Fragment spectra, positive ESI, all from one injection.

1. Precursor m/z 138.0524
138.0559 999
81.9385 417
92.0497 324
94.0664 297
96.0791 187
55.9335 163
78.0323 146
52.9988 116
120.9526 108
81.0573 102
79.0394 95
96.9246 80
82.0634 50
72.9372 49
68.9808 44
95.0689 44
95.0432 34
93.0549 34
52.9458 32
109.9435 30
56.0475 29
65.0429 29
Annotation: Composition C7H8NO2+; not identified further. It comes off at 0.2 min.

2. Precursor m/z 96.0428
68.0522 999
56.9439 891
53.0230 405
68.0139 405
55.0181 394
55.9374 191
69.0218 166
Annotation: By mass alone: 55.0181 C3H3O+. It comes off at 0.4 min.

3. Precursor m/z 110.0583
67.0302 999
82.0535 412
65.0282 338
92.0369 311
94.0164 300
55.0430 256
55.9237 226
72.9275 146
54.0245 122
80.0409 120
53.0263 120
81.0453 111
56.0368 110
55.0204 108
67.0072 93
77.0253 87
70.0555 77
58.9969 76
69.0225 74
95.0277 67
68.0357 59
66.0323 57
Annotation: By mass alone: 81.0453 C4H5N2+, 67.0302 C3H3N2+. It comes off at 0.4 min.

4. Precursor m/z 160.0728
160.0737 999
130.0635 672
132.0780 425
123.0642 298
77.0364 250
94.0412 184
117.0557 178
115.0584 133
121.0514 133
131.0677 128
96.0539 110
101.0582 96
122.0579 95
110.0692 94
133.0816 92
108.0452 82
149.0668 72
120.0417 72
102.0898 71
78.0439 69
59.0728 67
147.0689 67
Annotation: Best ion formula, uncertain: C8H11NNaO+. This scan alone may not settle the call. It comes off at 0.5 min.
Peak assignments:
- m/z 160.0737 precursor
- m/z 132.0780 C7H11NNa+ (loss of CO)
- m/z 130.0635 C7H9NNa+ (loss of CH2O)
- m/z 122.0579 C5H9NNaO+ (loss of C3H2)
- m/z 120.0417 C5H7NNaO+ (loss of C3H4)
- m/z 108.0452 C6H6NO+ (loss of C2H5Na)

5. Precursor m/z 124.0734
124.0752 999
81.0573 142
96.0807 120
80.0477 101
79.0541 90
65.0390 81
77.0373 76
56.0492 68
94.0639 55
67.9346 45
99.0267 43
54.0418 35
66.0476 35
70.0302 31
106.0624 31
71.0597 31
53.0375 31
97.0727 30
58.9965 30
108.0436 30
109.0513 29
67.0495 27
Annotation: Losses from the precursor: H2O to 106.0624, CH2O to 94.0639. By mass alone: 56.0492 C3H6N+. It comes off at 0.6 min.

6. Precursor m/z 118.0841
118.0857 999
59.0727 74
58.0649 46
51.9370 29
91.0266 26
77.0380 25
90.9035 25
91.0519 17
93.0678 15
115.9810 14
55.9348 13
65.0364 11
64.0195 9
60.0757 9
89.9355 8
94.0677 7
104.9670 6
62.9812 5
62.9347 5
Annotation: By mass alone: 58.0649 C3H8N+. It comes off at 0.7 min.

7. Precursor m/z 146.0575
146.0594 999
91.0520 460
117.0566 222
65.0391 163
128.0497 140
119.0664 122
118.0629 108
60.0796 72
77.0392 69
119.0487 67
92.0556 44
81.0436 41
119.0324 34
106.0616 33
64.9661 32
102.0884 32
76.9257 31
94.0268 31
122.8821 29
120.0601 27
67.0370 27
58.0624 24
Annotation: By mass alone: 77.0392 C6H5+, 65.0391 C5H5+. It comes off at 0.7 min.

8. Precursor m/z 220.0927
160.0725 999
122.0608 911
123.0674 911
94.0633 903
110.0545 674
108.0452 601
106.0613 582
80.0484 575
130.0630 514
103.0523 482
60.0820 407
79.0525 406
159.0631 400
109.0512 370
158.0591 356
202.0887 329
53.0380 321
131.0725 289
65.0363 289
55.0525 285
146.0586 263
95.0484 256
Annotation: Losses from the precursor: C2H4O2 to 160.0725. By mass alone: 60.0820 C3H10N+, 55.0525 C4H7+. It comes off at 0.7 min.

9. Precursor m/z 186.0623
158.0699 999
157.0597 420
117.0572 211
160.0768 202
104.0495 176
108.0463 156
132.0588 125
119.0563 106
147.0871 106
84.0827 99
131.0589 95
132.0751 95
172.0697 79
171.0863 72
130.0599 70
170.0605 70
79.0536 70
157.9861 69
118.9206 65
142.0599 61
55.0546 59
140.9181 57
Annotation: By mass alone: 104.0495 C7H6N+, 55.0546 C4H7+. It comes off at 0.8 min.

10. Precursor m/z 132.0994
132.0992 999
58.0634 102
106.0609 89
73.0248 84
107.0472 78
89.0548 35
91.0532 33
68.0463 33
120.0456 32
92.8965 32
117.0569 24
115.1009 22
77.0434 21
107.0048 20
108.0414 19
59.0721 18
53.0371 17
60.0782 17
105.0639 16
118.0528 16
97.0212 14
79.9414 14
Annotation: By mass alone: 58.0634 C3H8N+. It comes off at 0.8 min.

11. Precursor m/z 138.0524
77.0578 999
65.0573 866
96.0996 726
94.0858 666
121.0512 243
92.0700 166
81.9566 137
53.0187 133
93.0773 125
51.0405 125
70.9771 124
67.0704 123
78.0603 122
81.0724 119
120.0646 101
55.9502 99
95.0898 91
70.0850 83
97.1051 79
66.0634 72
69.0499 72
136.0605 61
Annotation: No confident match or formula. It comes off at 0.9 min.

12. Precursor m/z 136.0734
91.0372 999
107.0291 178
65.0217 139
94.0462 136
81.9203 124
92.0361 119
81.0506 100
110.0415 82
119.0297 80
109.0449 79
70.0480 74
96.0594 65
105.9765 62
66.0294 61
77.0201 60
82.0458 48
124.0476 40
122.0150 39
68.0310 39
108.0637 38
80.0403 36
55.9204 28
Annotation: Best ion formula, uncertain: C6H11NNaO+. This ion alone may not settle the call. Much of the strong signal is not assigned to this ion. It comes off at 1.0 min.

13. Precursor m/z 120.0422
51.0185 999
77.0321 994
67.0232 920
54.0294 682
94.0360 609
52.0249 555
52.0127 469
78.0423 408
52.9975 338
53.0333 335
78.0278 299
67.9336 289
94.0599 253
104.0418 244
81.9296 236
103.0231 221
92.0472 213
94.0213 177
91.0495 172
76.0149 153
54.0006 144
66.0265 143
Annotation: Losses from the precursor: CO to 92.0472. It comes off at 1.0 min.

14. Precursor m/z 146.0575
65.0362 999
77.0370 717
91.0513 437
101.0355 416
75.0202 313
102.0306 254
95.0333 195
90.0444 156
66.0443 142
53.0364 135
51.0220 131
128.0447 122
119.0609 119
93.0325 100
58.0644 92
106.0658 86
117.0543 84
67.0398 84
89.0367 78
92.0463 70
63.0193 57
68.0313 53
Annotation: Ion C7H9NNaO+, likely [M+Na]+ of C7H9NO; structure open. This scan alone may not settle the call. It comes off at 1.1 min.
Peak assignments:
- m/z 106.0658 C7H8N+ (loss of HNaO)
- m/z 102.0306 C5H5NNa+ (loss of C2H4O)
- m/z 93.0325 C6H5O+ (loss of CH4NNa)
- m/z 92.0463 C4H7NNa+ (loss of C3H2O)
- m/z 58.0644 C3H8N+ (loss of C4HNaO)
Structure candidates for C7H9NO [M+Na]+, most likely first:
- 2-Acetyl-1-methylpyrrole, CC(=O)c1cccn1C (0.07)
- o-Anisidine, COc1ccccc1N (0.04)
- 4-Ethyl-1H-pyrrole-2-carbaldehyde, CCc1c[nH]c(C=O)c1 (0.03)
- something else (0.86)

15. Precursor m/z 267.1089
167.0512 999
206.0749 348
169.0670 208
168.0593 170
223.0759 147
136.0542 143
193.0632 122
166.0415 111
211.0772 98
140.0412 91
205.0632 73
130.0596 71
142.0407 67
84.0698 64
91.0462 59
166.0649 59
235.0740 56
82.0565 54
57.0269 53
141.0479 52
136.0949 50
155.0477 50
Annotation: Best ion formula, uncertain: C16H15N2O2+. This scan alone may not settle the call. Much of the strong signal is not assigned to this ion. It comes off at 1.2 min.

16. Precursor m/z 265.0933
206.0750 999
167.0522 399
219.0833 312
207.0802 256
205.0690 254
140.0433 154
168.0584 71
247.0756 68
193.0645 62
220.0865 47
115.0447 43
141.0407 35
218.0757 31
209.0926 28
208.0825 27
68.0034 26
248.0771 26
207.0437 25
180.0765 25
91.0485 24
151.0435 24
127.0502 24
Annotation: Best ion formula, uncertain: C16H13N2O2+. This scan alone may not settle the call. Much of the strong signal is not assigned to this ion. It comes off at 1.3 min.

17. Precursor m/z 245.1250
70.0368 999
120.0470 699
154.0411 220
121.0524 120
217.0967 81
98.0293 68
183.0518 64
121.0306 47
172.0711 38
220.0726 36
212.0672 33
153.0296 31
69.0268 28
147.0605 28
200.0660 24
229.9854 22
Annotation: Best ion formula, uncertain: C14H17N2O2+. This scan alone may not settle the call. Much of the strong signal is not assigned to this ion. It comes off at 1.3 min.

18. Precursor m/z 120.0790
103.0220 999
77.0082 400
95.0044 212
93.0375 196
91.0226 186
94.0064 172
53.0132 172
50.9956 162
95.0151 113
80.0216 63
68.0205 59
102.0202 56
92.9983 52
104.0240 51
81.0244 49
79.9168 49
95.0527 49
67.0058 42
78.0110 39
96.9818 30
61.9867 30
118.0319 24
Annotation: Best ion formula, uncertain: C8H10N+. This scan alone may not settle the call. Much of the strong signal is not assigned to this ion. It comes off at 1.3 min.

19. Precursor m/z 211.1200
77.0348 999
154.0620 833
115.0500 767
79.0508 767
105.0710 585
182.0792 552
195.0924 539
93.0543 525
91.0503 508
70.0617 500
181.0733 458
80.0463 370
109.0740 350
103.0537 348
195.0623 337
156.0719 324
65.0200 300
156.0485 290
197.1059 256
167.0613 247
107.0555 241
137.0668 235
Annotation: Composition C14H15N2+; not identified further. This scan alone may not settle the call. Much of the strong signal is not assigned to this ion. It comes off at 1.4 min.

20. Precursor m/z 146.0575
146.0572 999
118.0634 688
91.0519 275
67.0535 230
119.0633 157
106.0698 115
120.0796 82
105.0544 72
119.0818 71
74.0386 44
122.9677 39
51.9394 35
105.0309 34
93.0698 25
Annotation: Ion C7H9NNaO+, likely [M+Na]+ of C7H9NO; structure open. This scan alone may not settle the call. It comes off at 1.5 min.
Peak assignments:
- m/z 146.0572 precursor
- m/z 118.0634 C6H9NNa+ (loss of CO)
- m/z 105.0309 C5H6NaO+ (loss of C2H3N)
- m/z 67.0535 C5H7+ (loss of C2H2NNaO)

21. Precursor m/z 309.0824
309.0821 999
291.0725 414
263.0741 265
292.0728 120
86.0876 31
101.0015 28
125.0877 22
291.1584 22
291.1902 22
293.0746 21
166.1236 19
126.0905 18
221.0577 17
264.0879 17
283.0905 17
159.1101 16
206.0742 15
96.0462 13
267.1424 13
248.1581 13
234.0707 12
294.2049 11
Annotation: Losses from the precursor: H2O to 291.0725. Tentative formulas, best first: C15H12F3N2O2+, score 0.31. It comes off at 1.6 min.

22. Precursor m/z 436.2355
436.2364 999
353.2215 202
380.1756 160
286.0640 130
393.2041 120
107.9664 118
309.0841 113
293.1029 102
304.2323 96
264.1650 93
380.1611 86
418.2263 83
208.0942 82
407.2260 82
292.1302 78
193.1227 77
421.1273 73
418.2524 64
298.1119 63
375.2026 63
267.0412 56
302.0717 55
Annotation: Losses from the precursor: H2O to 418.2263, C4H8 to 380.1756. It comes off at 1.7 min.

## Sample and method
Source: Antarctic bacteria
MS platform: Agilent QTOF
Medium: GYA
Treatment: untreated control
Data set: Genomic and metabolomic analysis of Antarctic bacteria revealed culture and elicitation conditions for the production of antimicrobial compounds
Tags: Metabolome, Antarctic, Bacteria
